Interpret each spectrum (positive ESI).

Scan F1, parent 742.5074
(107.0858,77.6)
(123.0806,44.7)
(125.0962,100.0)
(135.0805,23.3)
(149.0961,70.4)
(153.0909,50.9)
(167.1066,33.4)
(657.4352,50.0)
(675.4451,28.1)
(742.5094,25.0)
[M+NH4]+ of C40H68O11; best candidate, uncertain: Nigericin, COC1CC(CC2CCC(C)C(C(C)C(=O)O)O2)OC2(OC(C)(C3CCC(C)(C4OC(C5OC(O)(CO)C(C)CC5C)CC4C)O3)CC2C)C1C. RT 890 s.
Possible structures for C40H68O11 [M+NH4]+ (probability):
- 0.53 Nigericin, COC1CC(CC2CCC(C)C(C(C)C(=O)O)O2)OC2(OC(C)(C3CCC(C)(C4OC(C5OC(O)(CO)C(C)CC5C)CC4C)O3)CC2C)C1C
- 0.12 Abierixin, COC1CC(CC(O)CCC(C)C=C(C)C(=O)O)OC2(OC(C)(C3CCC(C)(C4OC(C5OC(O)(CO)C(C)CC5C)CC4C)O3)CC2C)C1C
- 0.04 CC1CC(C)C(O)(CO)OC1C1CC(C)C(C2(C)CCC(C3(C)CC(C)C4(OC(CC5CCC(C)C(C(C)C(=O)O)O5)CC(CO)C4C)O3)O2)O1
- 0.31 not listed
Peak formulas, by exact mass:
- 107.0858: C8H11+
- 123.0806: C8H11O+
- 125.0962: C8H13O+
- 135.0805: C9H11O+
- 149.0961: C10H13O+
- 153.0909: C9H13O2+
- 167.1066: C10H15O2+
- 657.4352: C39H61O8+ (loss of CH11NO3)
- 742.5094: C40H72NO11+ (precursor)

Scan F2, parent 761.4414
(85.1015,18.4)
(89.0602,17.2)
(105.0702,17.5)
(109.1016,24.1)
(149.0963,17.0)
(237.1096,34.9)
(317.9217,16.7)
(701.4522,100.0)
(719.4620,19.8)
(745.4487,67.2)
Tentative composition C40H66NaO12+. This ion alone may not settle the call. RT 854 s.

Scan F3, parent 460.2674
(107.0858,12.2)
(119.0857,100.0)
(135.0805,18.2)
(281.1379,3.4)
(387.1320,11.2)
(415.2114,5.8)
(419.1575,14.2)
Small ions: 135.0805 C9H11O+, 119.0857 C9H11+, 107.0858 C8H11+. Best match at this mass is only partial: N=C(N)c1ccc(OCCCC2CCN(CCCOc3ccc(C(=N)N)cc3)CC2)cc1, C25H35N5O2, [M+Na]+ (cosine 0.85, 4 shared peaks). RT 876 s.

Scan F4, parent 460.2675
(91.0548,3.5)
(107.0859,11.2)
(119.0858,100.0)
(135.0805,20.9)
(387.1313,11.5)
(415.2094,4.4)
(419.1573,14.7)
Small ions: 135.0805 C9H11O+, 119.0858 C9H11+, 107.0859 C8H11+. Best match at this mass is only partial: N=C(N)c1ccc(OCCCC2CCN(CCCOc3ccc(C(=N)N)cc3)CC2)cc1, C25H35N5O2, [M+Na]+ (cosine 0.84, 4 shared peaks). RT 871 s.

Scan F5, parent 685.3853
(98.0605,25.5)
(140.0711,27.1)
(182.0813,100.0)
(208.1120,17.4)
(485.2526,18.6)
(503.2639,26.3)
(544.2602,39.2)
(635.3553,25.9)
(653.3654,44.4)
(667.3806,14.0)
Small ions: 140.0711 C7H10NO2+, 98.0605 C5H8NO+. RT 894 s.

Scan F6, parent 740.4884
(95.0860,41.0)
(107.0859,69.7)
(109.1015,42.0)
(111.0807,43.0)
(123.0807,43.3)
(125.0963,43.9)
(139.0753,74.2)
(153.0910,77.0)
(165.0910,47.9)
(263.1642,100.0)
Tentative formulas, best first: C47H66NO6+, score 0.53. If C47H66NO6+: peaks explained: 263.1642 C16H23O3+, 165.0910 C10H13O2+, 153.0910 C9H13O2+, 139.0753 C8H11O2+, 125.0963 C8H13O+, 123.0807 C8H11O+, 111.0807 C7H11O+, 109.1015 C8H13+, 107.0859 C8H11+, 95.0860 C7H11+. RT 873 s.

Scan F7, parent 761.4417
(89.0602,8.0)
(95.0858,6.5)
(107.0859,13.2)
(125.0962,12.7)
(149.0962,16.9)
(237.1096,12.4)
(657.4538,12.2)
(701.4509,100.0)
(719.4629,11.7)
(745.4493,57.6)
Tentative composition C40H66NaO12+. This ion alone may not settle the call. RT 848 s.

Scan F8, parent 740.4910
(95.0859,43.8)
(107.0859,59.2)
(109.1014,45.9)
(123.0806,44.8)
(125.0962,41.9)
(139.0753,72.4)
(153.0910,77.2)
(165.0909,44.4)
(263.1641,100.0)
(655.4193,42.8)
Likely formula C40H66O11 ([M+NH4]+, ion C40H70NO11+). RT 871 s.
Peak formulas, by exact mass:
- 95.0859: C7H11+
- 107.0859: C8H11+
- 109.1014: C8H13+
- 123.0806: C8H11O+
- 125.0962: C8H13O+
- 139.0753: C8H11O2+
- 153.0910: C9H13O2+
- 165.0909: C10H13O2+
- 263.1641: C16H23O3+
- 655.4193: C39H59O8+ (loss of CH11NO3)

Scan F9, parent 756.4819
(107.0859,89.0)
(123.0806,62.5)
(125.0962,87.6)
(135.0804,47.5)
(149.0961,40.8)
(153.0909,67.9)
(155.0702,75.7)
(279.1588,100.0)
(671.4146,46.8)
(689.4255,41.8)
Small ions: 155.0702 C8H11O3+, 149.0961 C10H13O+, 135.0804 C9H11O+, 125.0962 C8H13O+, 123.0806 C8H11O+, 107.0859 C8H11+. Tentative formulas, best first: C40H71NO10P+, score 0.41. RT 840 s.

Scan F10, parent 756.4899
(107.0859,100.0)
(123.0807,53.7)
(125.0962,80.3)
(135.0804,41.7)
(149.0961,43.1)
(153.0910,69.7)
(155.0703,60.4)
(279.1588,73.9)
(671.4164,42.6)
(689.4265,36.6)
Likely formula C40H66O12 ([M+NH4]+, ion C40H70NO12+). RT 868 s.
Peak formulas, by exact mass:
- 107.0859: C8H11+
- 123.0807: C8H11O+
- 125.0962: C8H13O+
- 135.0804: C9H11O+
- 149.0961: C10H13O+
- 153.0910: C9H13O2+
- 155.0703: C8H11O3+
- 279.1588: C16H23O4+
- 671.4164: C39H59O9+ (loss of CH11NO3)
- 689.4265: C39H61O10+ (loss of CH9NO2)

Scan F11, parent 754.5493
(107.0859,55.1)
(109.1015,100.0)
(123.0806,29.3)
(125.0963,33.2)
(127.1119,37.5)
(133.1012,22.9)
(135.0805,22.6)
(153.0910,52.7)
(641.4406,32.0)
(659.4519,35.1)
Tentative composition C42H76NO10+. RT 882 s.
Peak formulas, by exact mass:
- 107.0859: C8H11+
- 109.1015: C8H13+
- 123.0806: C8H11O+
- 125.0963: C8H13O+
- 127.1119: C8H15O+
- 133.1012: C10H13+
- 135.0805: C9H11O+
- 153.0910: C9H13O2+
- 641.4406: C39H61O7+
- 659.4519: C39H63O8+ (loss of C3H13NO2)

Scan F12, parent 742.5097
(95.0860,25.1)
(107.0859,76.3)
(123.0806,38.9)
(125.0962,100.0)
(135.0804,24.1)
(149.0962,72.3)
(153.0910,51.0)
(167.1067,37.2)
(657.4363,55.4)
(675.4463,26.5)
[M+NH4]+ of C40H68O11; best candidate, uncertain: Nigericin, COC1CC(CC2CCC(C)C(C(C)C(=O)O)O2)OC2(OC(C)(C3CCC(C)(C4OC(C5OC(O)(CO)C(C)CC5C)CC4C)O3)CC2C)C1C. RT 864 s.
Possible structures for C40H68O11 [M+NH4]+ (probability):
- 0.53 Nigericin, COC1CC(CC2CCC(C)C(C(C)C(=O)O)O2)OC2(OC(C)(C3CCC(C)(C4OC(C5OC(O)(CO)C(C)CC5C)CC4C)O3)CC2C)C1C
- 0.12 Abierixin, COC1CC(CC(O)CCC(C)C=C(C)C(=O)O)OC2(OC(C)(C3CCC(C)(C4OC(C5OC(O)(CO)C(C)CC5C)CC4C)O3)CC2C)C1C
- 0.04 CC1CC(C)C(O)(CO)OC1C1CC(C)C(C2(C)CCC(C3(C)CC(C)C4(OC(CC5CCC(C)C(C(C)C(=O)O)O5)CC(CO)C4C)O3)O2)O1
- 0.31 not listed
Peak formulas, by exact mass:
- 95.0860: C7H11+
- 107.0859: C8H11+
- 123.0806: C8H11O+
- 125.0962: C8H13O+
- 135.0804: C9H11O+
- 149.0962: C10H13O+
- 153.0910: C9H13O2+
- 167.1067: C10H15O2+
- 657.4363: C39H61O8+ (loss of CH11NO3)
- 675.4463: C39H63O9+ (loss of CH9NO2)

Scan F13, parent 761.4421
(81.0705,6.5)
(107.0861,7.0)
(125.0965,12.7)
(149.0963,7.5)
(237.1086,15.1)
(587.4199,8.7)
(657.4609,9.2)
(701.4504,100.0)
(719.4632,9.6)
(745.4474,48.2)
Tentative composition C40H66NaO12+. This ion alone may not settle the call. RT 847 s.
Peak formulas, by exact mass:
- 81.0705: C6H9+
- 107.0861: C8H11+
- 125.0965: C8H13O+
- 149.0963: C10H13O+
- 701.4504: C37H65O12+ (loss of C3HNa)

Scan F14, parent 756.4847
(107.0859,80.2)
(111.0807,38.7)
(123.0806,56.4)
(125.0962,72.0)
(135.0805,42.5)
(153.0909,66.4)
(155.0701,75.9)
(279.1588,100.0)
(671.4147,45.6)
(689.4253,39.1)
Small ions: 155.0701 C8H11O3+, 135.0805 C9H11O+, 125.0962 C8H13O+, 123.0806 C8H11O+, 111.0807 C7H11O+, 107.0859 C8H11+. RT 841 s.

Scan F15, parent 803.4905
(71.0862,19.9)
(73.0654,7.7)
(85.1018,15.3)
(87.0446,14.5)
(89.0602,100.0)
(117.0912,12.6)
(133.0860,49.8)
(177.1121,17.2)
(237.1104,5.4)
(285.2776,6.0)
Tentatively COC(=O)C(C)C1OC(CC2CC(OC)C(C)C3(O2)OC(C)(C2CCC(C)(C4OC(C5OC(O)(COC(C)=O)C(C)CC5C)CC4C)O2)CC3C)CCC1C or a related isomer (C43H72O12, [M+Na]+). This ion alone may not settle the call. RT 852 s.
Peak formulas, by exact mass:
- 71.0862: C5H11+
- 73.0654: C4H9O+
- 85.1018: C6H13+
- 87.0446: C4H7O2+
- 117.0912: C6H13O2+
- 237.1104: C11H18NaO4+

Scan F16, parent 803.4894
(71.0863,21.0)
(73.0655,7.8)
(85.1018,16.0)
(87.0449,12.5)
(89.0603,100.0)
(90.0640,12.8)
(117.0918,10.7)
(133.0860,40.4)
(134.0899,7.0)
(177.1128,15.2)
Likely formula C43H72O12 ([M+Na]+, ion C43H72NaO12+). This ion alone may not settle the call. RT 853 s.
Peak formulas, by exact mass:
- 71.0863: C5H11+
- 73.0655: C4H9O+
- 85.1018: C6H13+
- 87.0449: C4H7O2+
- 117.0918: C6H13O2+

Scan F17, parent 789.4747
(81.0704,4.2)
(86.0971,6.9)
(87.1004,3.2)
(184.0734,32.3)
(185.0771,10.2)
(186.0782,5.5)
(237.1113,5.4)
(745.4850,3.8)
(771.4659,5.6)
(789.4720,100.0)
Neutral losses: H2O to 771.4659, CO2 to 745.4850. Small ions: 81.0704 C6H9+. RT 847 s.

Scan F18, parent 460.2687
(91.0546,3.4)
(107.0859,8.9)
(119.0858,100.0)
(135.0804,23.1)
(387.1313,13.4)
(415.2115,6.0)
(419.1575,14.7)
Tentative formulas, best first: C26H38NO6+, score 0.73. If C26H38NO6+: fragment formulas: 415.2115 C24H31O6+, 135.0804 C9H11O+, 119.0858 C9H11+, 107.0859 C8H11+. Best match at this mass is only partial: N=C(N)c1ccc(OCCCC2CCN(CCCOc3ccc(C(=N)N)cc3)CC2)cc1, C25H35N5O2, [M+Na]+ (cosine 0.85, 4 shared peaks). RT 874 s.

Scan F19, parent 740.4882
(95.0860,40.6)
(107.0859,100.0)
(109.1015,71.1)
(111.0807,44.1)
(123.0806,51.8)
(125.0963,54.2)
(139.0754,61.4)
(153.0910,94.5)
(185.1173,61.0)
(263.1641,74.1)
Small ions: 125.0963 C8H13O+, 123.0806 C8H11O+, 111.0807 C7H11O+, 109.1015 C8H13+, 107.0859 C8H11+, 95.0860 C7H11+. Tentative formulas, best first: C47H66NO6+, score 0.50. RT 878 s.

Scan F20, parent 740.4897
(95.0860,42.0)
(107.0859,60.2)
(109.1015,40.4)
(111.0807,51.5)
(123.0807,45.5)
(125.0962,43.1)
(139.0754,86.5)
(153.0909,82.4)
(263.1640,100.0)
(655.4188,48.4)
Small ions: 125.0962 C8H13O+, 123.0807 C8H11O+, 111.0807 C7H11O+, 109.1015 C8H13+, 107.0859 C8H11+, 95.0860 C7H11+. Tentative formulas, best first: C47H66NO6+, score 0.08. RT 867 s.

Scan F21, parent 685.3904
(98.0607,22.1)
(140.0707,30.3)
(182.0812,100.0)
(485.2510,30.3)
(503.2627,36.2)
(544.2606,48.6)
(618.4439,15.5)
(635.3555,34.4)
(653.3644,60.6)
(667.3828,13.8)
Neutral losses: CH4O to 653.3644. Small ions: 140.0707 C7H10NO2+, 98.0607 C5H8NO+. RT 882 s.

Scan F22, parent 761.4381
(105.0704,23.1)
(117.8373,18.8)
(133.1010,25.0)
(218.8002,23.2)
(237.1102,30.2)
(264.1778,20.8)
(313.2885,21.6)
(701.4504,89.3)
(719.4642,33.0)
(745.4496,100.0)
Small ions: 133.1010 C10H13+, 105.0704 C8H9+. RT 860 s.

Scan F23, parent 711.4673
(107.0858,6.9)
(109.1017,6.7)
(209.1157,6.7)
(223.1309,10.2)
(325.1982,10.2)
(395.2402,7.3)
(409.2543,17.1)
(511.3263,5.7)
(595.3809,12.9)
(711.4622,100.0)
Small ions: 109.1017 C8H13+, 107.0858 C8H11+. RT 851 s.

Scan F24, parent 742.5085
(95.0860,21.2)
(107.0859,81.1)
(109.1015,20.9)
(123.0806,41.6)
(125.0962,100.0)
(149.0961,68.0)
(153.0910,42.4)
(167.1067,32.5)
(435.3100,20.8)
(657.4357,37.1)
[M+NH4]+ of C40H68O11; best candidate, uncertain: Nigericin, COC1CC(CC2CCC(C)C(C(C)C(=O)O)O2)OC2(OC(C)(C3CCC(C)(C4OC(C5OC(O)(CO)C(C)CC5C)CC4C)O3)CC2C)C1C. RT 877 s.
Possible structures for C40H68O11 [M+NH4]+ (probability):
- 0.53 Nigericin, COC1CC(CC2CCC(C)C(C(C)C(=O)O)O2)OC2(OC(C)(C3CCC(C)(C4OC(C5OC(O)(CO)C(C)CC5C)CC4C)O3)CC2C)C1C
- 0.12 Abierixin, COC1CC(CC(O)CCC(C)C=C(C)C(=O)O)OC2(OC(C)(C3CCC(C)(C4OC(C5OC(O)(CO)C(C)CC5C)CC4C)O3)CC2C)C1C
- 0.04 CC1CC(C)C(O)(CO)OC1C1CC(C)C(C2(C)CCC(C3(C)CC(C)C4(OC(CC5CCC(C)C(C(C)C(=O)O)O5)CC(CO)C4C)O3)O2)O1
- 0.31 not listed
Peak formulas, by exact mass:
- 95.0860: C7H11+
- 107.0859: C8H11+
- 109.1015: C8H13+
- 123.0806: C8H11O+
- 125.0962: C8H13O+
- 149.0961: C10H13O+
- 153.0910: C9H13O2+
- 167.1067: C10H15O2+
- 435.3100: C26H43O5+
- 657.4357: C39H61O8+ (loss of CH11NO3)

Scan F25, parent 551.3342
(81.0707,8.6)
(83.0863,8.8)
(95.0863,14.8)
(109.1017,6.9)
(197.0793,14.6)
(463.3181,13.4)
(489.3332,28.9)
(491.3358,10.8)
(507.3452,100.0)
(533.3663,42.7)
Neutral losses: CO2 to 507.3452. Small ions: 109.1017 C8H13+. RT 883 s.

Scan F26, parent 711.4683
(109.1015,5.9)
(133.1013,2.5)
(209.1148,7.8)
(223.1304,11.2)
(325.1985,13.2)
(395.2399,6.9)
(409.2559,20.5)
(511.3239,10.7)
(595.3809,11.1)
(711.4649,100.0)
Small ions: 133.1013 C10H13+, 109.1015 C8H13+. RT 849 s.

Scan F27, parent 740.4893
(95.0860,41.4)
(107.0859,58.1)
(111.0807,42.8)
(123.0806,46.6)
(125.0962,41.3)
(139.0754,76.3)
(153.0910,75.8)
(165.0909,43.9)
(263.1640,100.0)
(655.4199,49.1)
Small ions: 125.0962 C8H13O+, 123.0806 C8H11O+, 111.0807 C7H11O+, 107.0859 C8H11+, 95.0860 C7H11+. Tentative formulas, best first: C47H66NO6+, score 0.22. RT 898 s.

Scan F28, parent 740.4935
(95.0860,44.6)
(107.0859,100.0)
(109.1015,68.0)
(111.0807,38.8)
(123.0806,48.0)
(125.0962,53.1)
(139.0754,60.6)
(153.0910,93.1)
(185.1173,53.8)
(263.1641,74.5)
Likely formula C40H66O11 ([M+NH4]+, ion C40H70NO11+). RT 876 s.
Peak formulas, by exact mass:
- 95.0860: C7H11+
- 107.0859: C8H11+
- 109.1015: C8H13+
- 111.0807: C7H11O+
- 123.0806: C8H11O+
- 125.0962: C8H13O+
- 139.0754: C8H11O2+
- 153.0910: C9H13O2+
- 185.1173: C10H17O3+
- 263.1641: C16H23O3+

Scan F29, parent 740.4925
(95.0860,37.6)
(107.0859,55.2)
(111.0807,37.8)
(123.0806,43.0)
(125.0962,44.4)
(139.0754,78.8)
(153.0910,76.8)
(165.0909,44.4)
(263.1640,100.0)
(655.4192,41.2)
Likely formula C40H66O11 ([M+NH4]+, ion C40H70NO11+). RT 892 s.
Peak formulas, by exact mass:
- 95.0860: C7H11+
- 107.0859: C8H11+
- 111.0807: C7H11O+
- 123.0806: C8H11O+
- 125.0962: C8H13O+
- 139.0754: C8H11O2+
- 153.0910: C9H13O2+
- 165.0909: C10H13O2+
- 263.1640: C16H23O3+

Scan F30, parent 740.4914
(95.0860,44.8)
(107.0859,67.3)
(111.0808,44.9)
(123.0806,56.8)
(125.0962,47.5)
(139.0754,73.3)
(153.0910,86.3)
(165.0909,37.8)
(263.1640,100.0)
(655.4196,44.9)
Likely formula C40H66O11 ([M+NH4]+, ion C40H70NO11+). RT 881 s.
Peak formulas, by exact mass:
- 95.0860: C7H11+
- 107.0859: C8H11+
- 111.0808: C7H11O+
- 123.0806: C8H11O+
- 125.0962: C8H13O+
- 139.0754: C8H11O2+
- 153.0910: C9H13O2+
- 165.0909: C10H13O2+
- 263.1640: C16H23O3+
- 655.4196: C39H59O8+ (loss of CH11NO3)

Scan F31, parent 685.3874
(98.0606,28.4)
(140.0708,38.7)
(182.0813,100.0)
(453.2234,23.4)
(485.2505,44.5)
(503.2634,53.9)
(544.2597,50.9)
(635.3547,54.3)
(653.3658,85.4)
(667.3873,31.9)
Small ions: 140.0708 C7H10NO2+, 98.0606 C5H8NO+. RT 891 s.

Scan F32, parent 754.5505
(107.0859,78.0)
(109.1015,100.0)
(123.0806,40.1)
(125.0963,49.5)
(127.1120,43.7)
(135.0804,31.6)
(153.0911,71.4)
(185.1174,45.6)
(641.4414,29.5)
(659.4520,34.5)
Small ions: 135.0804 C9H11O+, 127.1120 C8H15O+, 125.0963 C8H13O+, 123.0806 C8H11O+, 109.1015 C8H13+, 107.0859 C8H11+. RT 884 s.

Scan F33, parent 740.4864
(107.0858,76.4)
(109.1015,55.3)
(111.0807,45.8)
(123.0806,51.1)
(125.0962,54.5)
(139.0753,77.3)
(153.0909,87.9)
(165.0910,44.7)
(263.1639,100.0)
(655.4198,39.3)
Tentative formulas, best first: C40H71NO9P+, score 0.72. The first would be C40H70NO9P as [M+H]+. If C40H71NO9P+: assigned ions: 263.1639 C16H23O3+, 165.0910 C10H13O2+, 153.0909 C9H13O2+, 139.0753 C8H11O2+, 125.0962 C8H13O+, 123.0806 C8H11O+, 111.0807 C7H11O+, 109.1015 C8H13+, 107.0858 C8H11+. RT 896 s.

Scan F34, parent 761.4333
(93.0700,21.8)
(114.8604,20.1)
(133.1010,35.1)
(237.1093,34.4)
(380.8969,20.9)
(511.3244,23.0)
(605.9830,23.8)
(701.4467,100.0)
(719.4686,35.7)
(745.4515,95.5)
Small ions: 133.1010 C10H13+, 93.0700 C7H9+. RT 862 s.

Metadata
MS platform: Q Exactive
Study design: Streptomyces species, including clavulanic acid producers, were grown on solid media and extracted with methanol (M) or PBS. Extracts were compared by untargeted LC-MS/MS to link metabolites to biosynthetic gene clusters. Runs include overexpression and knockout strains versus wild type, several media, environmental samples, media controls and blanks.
Run type: medium control
Medium: YMS
Extract: methanol
Project: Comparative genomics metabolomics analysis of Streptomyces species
Keywords: Clavulanic acid, Streptomyces, Microbial metabolomics
